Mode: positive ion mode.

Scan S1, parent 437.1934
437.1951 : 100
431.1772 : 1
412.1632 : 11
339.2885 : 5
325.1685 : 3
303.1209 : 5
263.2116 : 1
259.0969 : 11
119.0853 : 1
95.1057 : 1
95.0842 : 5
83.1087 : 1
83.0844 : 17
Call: Ion formula probably C24H30NaO6+. A better scan would help confirm this. Estimated probability 0.86. Observed at 2.5 min.
Structure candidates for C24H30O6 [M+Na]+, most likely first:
- Eplerenone, COC(=O)C1CC2=CC(=O)CCC2(C)C23OC2CC2(C)C(CCC24CCC(=O)O4)C13: 14%
- something else: 86%
Fragment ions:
- 83.0844 = C6H11+
- 95.0842 = C7H11+
- 119.0853 = C9H11+
- 259.0969 = C15H15O4+
- 437.1951 = C24H30NaO6+ precursor

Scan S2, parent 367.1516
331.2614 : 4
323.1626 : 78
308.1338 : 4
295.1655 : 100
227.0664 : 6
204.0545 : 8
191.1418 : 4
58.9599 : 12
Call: Ion formula probably C20H24NaO5+. Estimated probability 0.53. Observed at 2.5 min.
Fragment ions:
- 191.1418 = C13H19O+
- 227.0664 = C12H12NaO3+
- 295.1655 = C18H24NaO2+ (C2O3 lost)
- 323.1626 = C19H24NaO3+ (CO2 lost)

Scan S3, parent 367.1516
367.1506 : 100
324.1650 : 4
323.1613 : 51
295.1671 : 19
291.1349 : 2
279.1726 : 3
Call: Ion formula probably C20H24NaO5+. Estimated probability 0.53. Observed at 2.5 min.
Fragment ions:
- 323.1613 = C19H24NaO3+ (CO2 lost)
- 367.1506 = C20H24NaO5+ precursor

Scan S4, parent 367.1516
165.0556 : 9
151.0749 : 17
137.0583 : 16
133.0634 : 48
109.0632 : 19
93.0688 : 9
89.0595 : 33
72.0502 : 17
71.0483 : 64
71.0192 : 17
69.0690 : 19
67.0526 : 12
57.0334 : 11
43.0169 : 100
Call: Ion formula probably C20H24NaO5+. A better scan would help confirm this. Estimated probability 0.79. Observed at 2.5 min.
Fragment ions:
- 43.0169 = C2H3O+
- 57.0334 = C3H5O+
- 69.0690 = C5H9+
- 71.0483 = C4H7O+
- 93.0688 = C7H9+
- 109.0632 = C5H10NaO+
- 133.0634 = C9H9O+
- 137.0583 = C8H9O2+
- 151.0749 = C9H11O2+

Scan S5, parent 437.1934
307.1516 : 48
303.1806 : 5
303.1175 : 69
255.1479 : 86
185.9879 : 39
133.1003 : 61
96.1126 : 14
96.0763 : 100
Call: Ion formula probably C24H30NaO6+. A better scan would help confirm this. Much of the strong signal is not assigned to this ion. Observed at 2.5 min.

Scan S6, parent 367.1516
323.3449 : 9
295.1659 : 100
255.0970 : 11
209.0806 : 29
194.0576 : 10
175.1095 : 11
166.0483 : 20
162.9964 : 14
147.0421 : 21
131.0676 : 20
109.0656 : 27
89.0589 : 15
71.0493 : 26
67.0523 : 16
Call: Ion formula probably C20H24NaO5+. Estimated probability 0.58. Observed at 2.5 min.
Fragment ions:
- 71.0493 = C4H7O+
- 109.0656 = C7H9O+
- 147.0421 = C7H8NaO2+
- 175.1095 = C10H16NaO+
- 209.0806 = C11H13O4+
- 255.0970 = C14H16NaO3+
- 295.1659 = C18H24NaO2+ (C2O3 lost)

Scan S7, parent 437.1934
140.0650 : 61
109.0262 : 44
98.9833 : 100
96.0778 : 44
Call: Ion formula probably C24H30NaO6+. A better scan would help confirm this. Estimated probability 0.70. Observed at 2.5 min.
Fragment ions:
- 109.0262 = C4H6NaO2+

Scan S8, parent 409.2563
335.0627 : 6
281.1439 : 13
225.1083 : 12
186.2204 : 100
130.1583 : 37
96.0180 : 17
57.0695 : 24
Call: Low-mass fragments fit 130.1583 C8H20N+, 96.0180 C3H2N3O+, 57.0695 C4H9+. Observed at 2.6 min.

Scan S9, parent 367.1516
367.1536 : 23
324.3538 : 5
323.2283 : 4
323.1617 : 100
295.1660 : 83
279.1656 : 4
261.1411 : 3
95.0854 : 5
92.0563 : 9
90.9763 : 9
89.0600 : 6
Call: Ion formula probably C20H24NaO5+. A better scan would help confirm this. Estimated probability 0.88. Observed at 2.5 min.
Fragment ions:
- 95.0854 = C7H11+
- 295.1660 = C18H24NaO2+ (C2O3 lost)
- 323.1617 = C19H24NaO3+ (CO2 lost)
- 367.1536 = C20H24NaO5+ precursor

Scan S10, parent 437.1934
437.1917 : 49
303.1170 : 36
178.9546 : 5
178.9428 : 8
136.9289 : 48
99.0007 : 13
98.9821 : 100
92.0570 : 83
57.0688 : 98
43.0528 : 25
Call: Ion formula probably C24H30NaO6+. A better scan would help confirm this. Much of the strong signal is not assigned to this ion. Observed at 2.4 min.

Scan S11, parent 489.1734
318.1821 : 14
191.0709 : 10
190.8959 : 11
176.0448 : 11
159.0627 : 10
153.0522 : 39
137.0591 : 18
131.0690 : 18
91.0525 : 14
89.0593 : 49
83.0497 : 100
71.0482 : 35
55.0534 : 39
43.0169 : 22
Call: Ion C23H30NaO10+, likely [M+Na]+ of C23H30O10; structure open. Class: Benzodioxoles. A better scan would help confirm this. Estimated probability 0.92. Observed at 2.5 min.
Structure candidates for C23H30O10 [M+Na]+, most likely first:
- CC=C(C)C(=O)OC(c1cc(OC)c2c(c1)OCO2)C(C)OC(=O)C(C)(O)C(C)OC(C)=O: 38%
- something else: 62%
Fragment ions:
- 43.0169 = C2H3O+
- 55.0534 = C4H7+
- 71.0482 = C4H7O+
- 83.0497 = C5H7O+
- 89.0593 = C4H9O2+
- 131.0690 = C6H11O3+
- 137.0591 = C8H9O2+
- 153.0522 = C6H10NaO3+
- 159.0627 = C5H12NaO4+
- 176.0448 = C8H9NaO3+•
- 191.0709 = C11H11O3+
- 318.1821 = C19H26O4+•

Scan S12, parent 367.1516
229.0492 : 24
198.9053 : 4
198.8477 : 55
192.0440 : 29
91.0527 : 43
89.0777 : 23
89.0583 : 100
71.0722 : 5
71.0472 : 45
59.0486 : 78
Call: Ion formula probably C20H24NaO5+. A better scan would help confirm this. Estimated probability 0.79. Observed at 2.5 min.
Fragment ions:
- 59.0486 = C3H7O+
- 229.0492 = C13H9O4+

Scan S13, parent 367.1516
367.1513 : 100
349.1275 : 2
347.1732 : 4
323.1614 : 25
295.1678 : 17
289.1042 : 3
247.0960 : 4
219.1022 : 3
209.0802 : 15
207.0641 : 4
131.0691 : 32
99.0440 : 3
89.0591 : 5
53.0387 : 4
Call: Ion formula probably C20H24NaO5+. A better scan would help confirm this. Estimated probability 0.78. Observed at 2.4 min.
Fragment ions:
- 53.0387 = C4H5+
- 99.0440 = C5H7O2+
- 131.0691 = C6H11O3+
- 207.0641 = C11H11O4+
- 209.0802 = C11H13O4+
- 219.1022 = C13H15O3+
- 247.0960 = C14H15O4+
- 289.1042 = C14H18NaO5+ (C6H6 lost)
- 323.1614 = C19H24NaO3+ (CO2 lost)
- 367.1513 = C20H24NaO5+ precursor

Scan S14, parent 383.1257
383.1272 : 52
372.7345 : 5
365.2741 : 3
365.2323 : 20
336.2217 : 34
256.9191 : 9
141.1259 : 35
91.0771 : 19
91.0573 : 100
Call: Ion formula probably C20H24KO5+. This ion alone may not settle the call. Much of the strong signal is not assigned to this ion. Observed at 2.5 min.

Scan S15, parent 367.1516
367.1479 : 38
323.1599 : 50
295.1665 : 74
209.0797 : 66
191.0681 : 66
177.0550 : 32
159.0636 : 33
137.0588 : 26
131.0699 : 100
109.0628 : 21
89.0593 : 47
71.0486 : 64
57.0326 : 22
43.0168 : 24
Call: Ion formula probably C20H24NaO5+. A better scan would help confirm this. Estimated probability 0.78. Observed at 2.5 min.
Fragment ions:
- 43.0168 = C2H3O+
- 57.0326 = C3H5O+
- 71.0486 = C4H7O+
- 109.0628 = C5H10NaO+
- 131.0699 = C6H11O3+
- 137.0588 = C8H9O2+
- 159.0636 = C7H11O4+
- 177.0550 = C10H9O3+
- 191.0681 = C9H12NaO3+
- 209.0797 = C11H13O4+
- 323.1599 = C19H24NaO3+ (CO2 lost)
- 367.1479 = C20H24NaO5+ precursor

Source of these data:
Organism or sample type: Thapsia garganica
Preparation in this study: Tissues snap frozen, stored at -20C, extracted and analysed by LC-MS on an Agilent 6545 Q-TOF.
Dataset: Thapsia Chemical Defense
